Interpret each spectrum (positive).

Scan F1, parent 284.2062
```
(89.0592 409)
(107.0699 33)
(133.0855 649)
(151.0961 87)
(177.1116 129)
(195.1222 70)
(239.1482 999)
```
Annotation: Tentatively 3,6,9,12,15-Pentaoxaheptadecan-1-ol, CCOCCOCCOCCOCCOCCO (C12H26O6, [M+NH4]+). Class: Organooxygen compounds. tR 128 s.
Ranked candidates for C12H26O6 [M+NH4]+: 55% 3,6,9,12,15-Pentaoxaheptadecan-1-ol, CCOCCOCCOCCOCCOCCO | 45% not listed
Assigned peaks: 89.0592 C4H9O2+ (loss of C8H21NO4) | 133.0855 C6H13O3+ (loss of C6H17NO3) | 151.0961 C6H15O4+ (loss of C6H15NO2) | 195.1222 C8H19O5+ (loss of C4H11NO) | 239.1482 C10H23O6+ (loss of C2H7N)

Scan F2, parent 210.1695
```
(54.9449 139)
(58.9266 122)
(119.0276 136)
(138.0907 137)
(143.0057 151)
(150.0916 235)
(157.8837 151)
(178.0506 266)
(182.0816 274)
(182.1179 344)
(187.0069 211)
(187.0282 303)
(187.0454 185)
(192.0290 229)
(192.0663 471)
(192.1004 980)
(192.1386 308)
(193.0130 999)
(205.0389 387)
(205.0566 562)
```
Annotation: Ion formula probably C9H24NO4+. Another ion of the same compound would help confirm this. tR 115 s.

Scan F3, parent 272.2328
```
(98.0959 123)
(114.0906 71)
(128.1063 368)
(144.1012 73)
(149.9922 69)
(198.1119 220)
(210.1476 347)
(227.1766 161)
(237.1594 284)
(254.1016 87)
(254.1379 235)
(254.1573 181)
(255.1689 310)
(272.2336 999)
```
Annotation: Ion formula probably C14H30N3O2+. This scan alone may not settle the call. tR 128 s.

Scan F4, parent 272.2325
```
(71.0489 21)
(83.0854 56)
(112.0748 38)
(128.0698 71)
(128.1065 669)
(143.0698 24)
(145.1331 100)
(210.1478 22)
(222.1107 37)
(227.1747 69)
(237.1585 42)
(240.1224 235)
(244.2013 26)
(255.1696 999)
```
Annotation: Small ions: 145.1331 C7H17N2O+, 128.1065 C7H14NO+, 128.0698 C6H10NO2+, 83.0854 C6H11+. No confident formula. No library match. tR 158 s.

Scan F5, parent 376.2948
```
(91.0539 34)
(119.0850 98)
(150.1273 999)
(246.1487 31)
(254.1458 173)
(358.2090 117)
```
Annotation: Ion C22H38N3O2+, likely [M+H]+ of C22H37N3O2; structure open. tR 158 s.
Assigned peaks: 119.0850 C9H11+ | 150.1273 C10H16N+

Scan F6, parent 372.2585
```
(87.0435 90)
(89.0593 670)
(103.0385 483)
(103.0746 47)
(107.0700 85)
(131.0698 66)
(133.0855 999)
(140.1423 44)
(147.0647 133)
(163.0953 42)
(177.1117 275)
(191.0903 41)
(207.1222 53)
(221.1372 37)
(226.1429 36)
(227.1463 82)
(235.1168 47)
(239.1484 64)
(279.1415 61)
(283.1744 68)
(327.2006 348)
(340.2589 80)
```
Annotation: Ion C16H38NO8+, likely [M+NH4]+ of C16H34O8; structure open. Class: Organooxygen compounds. tR 180 s.
Ranked candidates for C16H34O8 [M+NH4]+: 30% CCOCCOCCOCCOCCOCCOCCOCCO | 5% CCC(O)COCCOCCOCCOCCOCCOCCO | 65% not listed
Assigned peaks: 87.0435 C4H7O2+ | 89.0593 C4H9O2+ | 103.0385 C4H7O3+ | 103.0746 C5H11O2+ | 107.0700 C4H11O3+ | 131.0698 C6H11O3+ | 133.0855 C6H13O3+ | 147.0647 C6H11O4+ | 163.0953 C7H15O4+ | 177.1117 C8H17O4+ (loss of C8H21NO4) | 191.0903 C8H15O5+ (loss of C8H23NO3) | 239.1484 C10H23O6+ (loss of C6H15NO2) | 283.1744 C12H27O7+ (loss of C4H11NO) | 327.2006 C14H31O8+ (loss of C2H7N)

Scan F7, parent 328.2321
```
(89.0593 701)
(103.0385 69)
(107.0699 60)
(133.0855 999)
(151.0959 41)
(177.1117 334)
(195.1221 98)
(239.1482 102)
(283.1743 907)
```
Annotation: Ion C14H34NO7+, likely [M+NH4]+ of C14H30O7; structure open. Class: Organooxygen compounds. tR 159 s.
Ranked candidates for C14H30O7 [M+NH4]+: 61% CCOCCOCCOCCOCCOCCOCCO | 39% not listed
Assigned peaks: 89.0593 C4H9O2+ | 103.0385 C4H7O3+ | 107.0699 C4H11O3+ | 133.0855 C6H13O3+ (loss of C8H21NO4) | 151.0959 C6H15O4+ (loss of C8H19NO3) | 177.1117 C8H17O4+ (loss of C6H17NO3) | 195.1221 C8H19O5+ (loss of C6H15NO2) | 239.1482 C10H23O6+ (loss of C4H11NO) | 283.1743 C12H27O7+ (loss of C2H7N)

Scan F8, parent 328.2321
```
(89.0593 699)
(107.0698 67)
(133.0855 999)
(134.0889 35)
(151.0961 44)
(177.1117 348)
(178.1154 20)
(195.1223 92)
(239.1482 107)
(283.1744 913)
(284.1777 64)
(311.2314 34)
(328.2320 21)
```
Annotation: Ion C14H34NO7+, likely [M+NH4]+ of C14H30O7; structure open. Class: Organooxygen compounds. tR 157 s.
Ranked candidates for C14H30O7 [M+NH4]+: 61% CCOCCOCCOCCOCCOCCOCCO | 39% not listed
Assigned peaks: 89.0593 C4H9O2+ | 107.0698 C4H11O3+ | 133.0855 C6H13O3+ (loss of C8H21NO4) | 151.0961 C6H15O4+ (loss of C8H19NO3) | 177.1117 C8H17O4+ (loss of C6H17NO3) | 195.1223 C8H19O5+ (loss of C6H15NO2) | 239.1482 C10H23O6+ (loss of C4H11NO) | 283.1744 C12H27O7+ (loss of C2H7N) | 328.2320 C14H34NO7+ precursor

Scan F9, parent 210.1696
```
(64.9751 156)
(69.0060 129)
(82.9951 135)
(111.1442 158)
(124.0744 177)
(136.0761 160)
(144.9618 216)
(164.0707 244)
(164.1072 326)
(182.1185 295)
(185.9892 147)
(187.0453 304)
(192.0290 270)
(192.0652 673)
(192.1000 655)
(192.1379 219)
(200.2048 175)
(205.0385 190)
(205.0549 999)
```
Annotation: Ion formula probably C9H24NO4+. Another ion of the same compound would help confirm this. tR 117 s.

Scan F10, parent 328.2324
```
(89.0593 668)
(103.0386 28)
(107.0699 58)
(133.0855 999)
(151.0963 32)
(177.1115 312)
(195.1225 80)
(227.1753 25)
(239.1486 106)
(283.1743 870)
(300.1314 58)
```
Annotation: Ion C14H34NO7+, likely [M+NH4]+ of C14H30O7; structure open. Class: Organooxygen compounds. tR 141 s.
Ranked candidates for C14H30O7 [M+NH4]+: 61% CCOCCOCCOCCOCCOCCOCCO | 39% not listed
Assigned peaks: 89.0593 C4H9O2+ | 107.0699 C4H11O3+ | 133.0855 C6H13O3+ (loss of C8H21NO4) | 177.1115 C8H17O4+ (loss of C6H17NO3) | 195.1225 C8H19O5+ (loss of C6H15NO2) | 239.1486 C10H23O6+ (loss of C4H11NO) | 283.1743 C12H27O7+ (loss of C2H7N)

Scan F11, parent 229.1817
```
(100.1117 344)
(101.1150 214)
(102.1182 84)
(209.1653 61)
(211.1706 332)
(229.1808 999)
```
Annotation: Mass differences fit H2O to 211.1706. No confident formula. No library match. tR 154 s.

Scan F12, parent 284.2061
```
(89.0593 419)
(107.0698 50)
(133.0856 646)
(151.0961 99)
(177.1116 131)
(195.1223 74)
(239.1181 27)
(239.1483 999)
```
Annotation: Tentatively 3,6,9,12,15-Pentaoxaheptadecan-1-ol, CCOCCOCCOCCOCCOCCO (C12H26O6, [M+NH4]+). Class: Organooxygen compounds. tR 116 s.
Ranked candidates for C12H26O6 [M+NH4]+: 54% 3,6,9,12,15-Pentaoxaheptadecan-1-ol, CCOCCOCCOCCOCCOCCO | 46% not listed
Assigned peaks: 89.0593 C4H9O2+ (loss of C8H21NO4) | 107.0698 C4H11O3+ (loss of C8H19NO3) | 133.0856 C6H13O3+ (loss of C6H17NO3) | 151.0961 C6H15O4+ (loss of C6H15NO2) | 195.1223 C8H19O5+ (loss of C4H11NO) | 239.1483 C10H23O6+ (loss of C2H7N)

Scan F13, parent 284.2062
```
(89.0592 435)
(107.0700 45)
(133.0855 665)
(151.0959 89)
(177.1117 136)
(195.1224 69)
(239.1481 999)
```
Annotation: Tentatively 3,6,9,12,15-Pentaoxaheptadecan-1-ol, CCOCCOCCOCCOCCOCCO (C12H26O6, [M+NH4]+). Class: Organooxygen compounds. tR 117 s.
Ranked candidates for C12H26O6 [M+NH4]+: 55% 3,6,9,12,15-Pentaoxaheptadecan-1-ol, CCOCCOCCOCCOCCOCCO | 45% not listed
Assigned peaks: 89.0592 C4H9O2+ (loss of C8H21NO4) | 107.0700 C4H11O3+ (loss of C8H19NO3) | 133.0855 C6H13O3+ (loss of C6H17NO3) | 151.0959 C6H15O4+ (loss of C6H15NO2) | 195.1224 C8H19O5+ (loss of C4H11NO) | 239.1481 C10H23O6+ (loss of C2H7N)

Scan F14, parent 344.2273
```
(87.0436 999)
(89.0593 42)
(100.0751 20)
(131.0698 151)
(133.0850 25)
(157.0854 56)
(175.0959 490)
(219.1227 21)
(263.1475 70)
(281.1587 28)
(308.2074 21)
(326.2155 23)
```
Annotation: Tentatively heptaethylene glycol, OCCOCCOCCOCCOCCOCCOCCO (C14H30O8, [M+NH4]+). tR 140 s.
Ranked candidates for C14H30O8 [M+NH4]+: 67% heptaethylene glycol, OCCOCCOCCOCCOCCOCCOCCO | 33% not listed
Assigned peaks: 87.0436 C4H7O2+ | 89.0593 C4H9O2+ | 131.0698 C6H11O3+ | 157.0854 C8H13O3+ (loss of C6H21NO5) | 175.0959 C8H15O4+ (loss of C6H19NO4) | 263.1475 C12H23O6+ (loss of C2H11NO2)

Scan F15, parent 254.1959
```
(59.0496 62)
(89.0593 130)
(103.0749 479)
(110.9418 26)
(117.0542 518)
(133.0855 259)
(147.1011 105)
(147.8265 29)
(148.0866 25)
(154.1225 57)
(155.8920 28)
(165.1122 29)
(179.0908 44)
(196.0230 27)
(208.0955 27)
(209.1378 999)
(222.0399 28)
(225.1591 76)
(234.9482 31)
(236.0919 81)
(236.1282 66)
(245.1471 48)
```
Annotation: Ion C11H28NO5+, likely [M+NH4]+ of C11H24O5; structure open. Class: Organooxygen compounds. tR 145 s.
Ranked candidates for C11H24O5 [M+NH4]+: 12% 1-[2-[2-(2-ethoxyethoxy)ethoxy]ethoxy]-2-methoxyethane, CCOCCOCCOCCOCCOC | 88% not listed
Assigned peaks: 59.0496 C3H7O+ (loss of C8H21NO4) | 89.0593 C4H9O2+ (loss of C7H19NO3) | 103.0749 C5H11O2+ (loss of C6H17NO3) | 117.0542 C5H9O3+ (loss of C6H19NO2) | 133.0855 C6H13O3+ (loss of C5H15NO2) | 154.1225 C9H16NO+ (loss of C2H12O4) | 209.1378 C9H21O5+ (loss of C2H7N)

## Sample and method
Source given for the study: environmental samples
MS platform: LTQ Orbitrap Elite
Preparation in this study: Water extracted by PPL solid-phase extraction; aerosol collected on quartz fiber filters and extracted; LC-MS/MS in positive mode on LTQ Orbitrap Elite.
Sample: method: LC-MS/MS positive mode, LTQ Orbitrap Elite; material: aerosol; site: Imperial Beach; setting: coastal air; latitude and longitude as deposited: 32.58 N, 117.13 W
Data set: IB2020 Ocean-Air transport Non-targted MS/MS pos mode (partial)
